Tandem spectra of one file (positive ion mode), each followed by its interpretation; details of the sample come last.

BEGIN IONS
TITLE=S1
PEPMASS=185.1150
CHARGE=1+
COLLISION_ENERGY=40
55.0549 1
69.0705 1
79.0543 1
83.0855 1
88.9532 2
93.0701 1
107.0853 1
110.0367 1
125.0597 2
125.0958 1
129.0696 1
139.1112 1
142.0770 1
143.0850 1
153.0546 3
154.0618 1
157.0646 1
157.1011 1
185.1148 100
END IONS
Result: Small ions: 107.0853 C8H11+. Elutes at 354 s.

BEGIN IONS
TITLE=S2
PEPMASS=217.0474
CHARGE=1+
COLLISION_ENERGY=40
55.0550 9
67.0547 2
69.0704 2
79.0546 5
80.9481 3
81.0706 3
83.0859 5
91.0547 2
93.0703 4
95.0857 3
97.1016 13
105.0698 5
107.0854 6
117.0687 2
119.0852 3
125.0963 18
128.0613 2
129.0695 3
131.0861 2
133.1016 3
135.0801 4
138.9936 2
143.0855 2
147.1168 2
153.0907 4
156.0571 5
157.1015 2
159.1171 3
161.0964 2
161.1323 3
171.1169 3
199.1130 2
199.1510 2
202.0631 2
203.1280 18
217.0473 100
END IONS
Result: C10H10NaO4+; most likely C10H10O4 as [M+Na]+. No structure assigned. Elutes at 354 s.

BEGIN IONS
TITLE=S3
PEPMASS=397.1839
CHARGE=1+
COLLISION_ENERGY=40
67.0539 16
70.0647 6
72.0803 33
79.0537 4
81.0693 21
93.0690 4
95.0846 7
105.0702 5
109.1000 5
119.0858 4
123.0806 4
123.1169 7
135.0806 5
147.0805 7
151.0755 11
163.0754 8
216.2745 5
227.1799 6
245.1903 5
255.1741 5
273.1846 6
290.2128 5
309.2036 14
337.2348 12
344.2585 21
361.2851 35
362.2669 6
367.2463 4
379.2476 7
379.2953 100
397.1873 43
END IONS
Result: Small ions: 123.1169 C9H15+, 72.0803 C4H10N+, 70.0647 C4H8N+, 67.0539 C5H7+. The spectrum may be mixed. Elutes at 352 s.

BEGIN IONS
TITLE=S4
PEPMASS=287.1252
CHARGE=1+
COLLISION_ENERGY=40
55.0551 3 C4H7+
67.0550 4 C5H7+
69.0706 4 C5H9+
79.0545 2 C6H7+
81.0705 7 C6H9+
91.0545 3 C7H7+
93.0704 6 C7H9+
95.0496 6 C6H7O+
95.0859 8 C7H11+
105.0703 8 C8H9+
107.0860 5 C8H11+
109.1013 5 C8H13+
119.0856 6 C9H11+
121.1013 5 C9H13+
123.1168 3 C9H15+
131.0856 3 C10H11+
133.1009 5 C10H13+
135.1171 3 C10H15+
143.0855 2 C11H11+
145.1013 4 C11H13+
147.1169 5 C11H15+
149.0962 2 C10H13O+
157.1011 3 C12H13+
159.1169 5 C12H15+
161.0962 3 C11H13O+
161.1329 3 C12H17+
171.1171 2 C13H15+
173.1329 3 C13H17+
199.1488 3
201.1641 2
213.1638 2
214.0089 9
214.0342 2
256.1316 3
269.2264 5
287.1250 100 precursor
END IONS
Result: C15H20NaO4+; most likely C15H20O4 as [M+Na]+. No structure assigned. The spectrum may be mixed. Elutes at 353 s.

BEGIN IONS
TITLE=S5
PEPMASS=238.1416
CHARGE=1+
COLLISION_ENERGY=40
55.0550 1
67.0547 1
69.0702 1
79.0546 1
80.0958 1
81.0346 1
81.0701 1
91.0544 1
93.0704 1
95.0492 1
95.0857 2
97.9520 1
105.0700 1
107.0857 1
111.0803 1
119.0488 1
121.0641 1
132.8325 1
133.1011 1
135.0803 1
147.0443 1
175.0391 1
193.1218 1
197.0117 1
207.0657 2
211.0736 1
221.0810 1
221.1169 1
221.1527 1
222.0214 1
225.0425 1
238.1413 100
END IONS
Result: Neutral losses: CH3NO to 193.1218. Small ions: 95.0857 C7H11+, 81.0701 C6H9+, 69.0702 C5H9+, 67.0547 C5H7+, 55.0550 C4H7+. Elutes at 353 s.

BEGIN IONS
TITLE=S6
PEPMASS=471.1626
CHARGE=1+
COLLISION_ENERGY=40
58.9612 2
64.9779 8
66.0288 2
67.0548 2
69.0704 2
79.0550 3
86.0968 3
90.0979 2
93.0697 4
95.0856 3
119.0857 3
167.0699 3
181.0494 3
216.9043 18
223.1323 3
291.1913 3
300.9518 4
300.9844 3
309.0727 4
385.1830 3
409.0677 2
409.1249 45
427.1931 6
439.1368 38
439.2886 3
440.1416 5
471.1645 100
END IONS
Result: Tentative composition C23H28NaO9+. Elutes at 353 s.

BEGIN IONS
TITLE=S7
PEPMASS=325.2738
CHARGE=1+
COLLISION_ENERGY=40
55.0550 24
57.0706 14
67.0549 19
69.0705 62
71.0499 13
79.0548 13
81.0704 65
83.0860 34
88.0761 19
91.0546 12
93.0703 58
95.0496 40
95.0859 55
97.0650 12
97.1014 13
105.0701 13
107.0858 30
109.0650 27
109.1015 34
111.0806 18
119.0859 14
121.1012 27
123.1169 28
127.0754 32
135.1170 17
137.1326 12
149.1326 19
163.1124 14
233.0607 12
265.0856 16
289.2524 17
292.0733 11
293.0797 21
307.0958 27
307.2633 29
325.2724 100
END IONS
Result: Neutral losses: H2O to 307.2633, 2 H2O to 289.2524. Small ions: 149.1326 C11H17+, 137.1326 C10H17+, 135.1170 C10H15+, 127.0754 C7H11O2+, 123.1169 C9H15+, 121.1012 C9H13+, 119.0859 C9H11+, 111.0806 C7H11O+, 109.1015 C8H13+, 109.0650 C7H9O+, 107.0858 C8H11+, 105.0701 C8H9+, 97.1014 C7H13+, 97.0650 C6H9O+, 95.0859 C7H11+, 95.0496 C6H7O+, 93.0703 C7H9+, 91.0546 C7H7+, 88.0761 C4H10NO+, 83.0860 C6H11+, 81.0704 C6H9+, 79.0548 C6H7+, 71.0499 C4H7O+, 69.0705 C5H9+, 67.0549 C5H7+, 57.0706 C4H9+, 55.0550 C4H7+. Elutes at 354 s.

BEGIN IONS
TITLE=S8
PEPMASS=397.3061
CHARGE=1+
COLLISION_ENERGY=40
55.0549 6 C4H7+
67.0550 18 C5H7+
70.0658 18 C4H8N+
72.0815 43 C4H10N+
81.0705 27 C6H9+
93.0700 6 C7H9+
95.0860 10 C7H11+
109.1011 6 C8H13+
119.0854 5 C9H11+
123.1170 7 C9H15+
147.0804 10 C10H11O+
151.0755 13 C9H11O2+
163.0758 9 C10H11O2+
227.1800 6
255.1743 6
309.2030 23
337.2352 19
344.2587 22 C22H34NO2+ (loss of 2 H2O + NH3)
361.2848 36 C22H37N2O2+ (loss of 2 H2O)
367.2448 6
379.2460 11
379.2952 100 C22H39N2O3+ (loss of H2O)
380.2989 6
397.3060 100 precursor
END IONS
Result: C22H41N2O4+; most likely C22H40N2O4 as [M+H]+. No structure assigned. Class: Fatty Acyls. The spectrum may be mixed. Elutes at 354 s.
Possible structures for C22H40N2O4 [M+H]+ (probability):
- CCCCCC(O)C=CC1C(O)CC(=O)C1CCCCC(=O)NCCCCN (in silico): 0.13
- something else: 0.87

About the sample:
Species: Triticum aestivum
Instrument: Thermo Q Exactive HF-X Orbitrap
Extract: 80% methanol
Method: positive polarity, C18
Material: grain
Strain: Zhoumai 22
This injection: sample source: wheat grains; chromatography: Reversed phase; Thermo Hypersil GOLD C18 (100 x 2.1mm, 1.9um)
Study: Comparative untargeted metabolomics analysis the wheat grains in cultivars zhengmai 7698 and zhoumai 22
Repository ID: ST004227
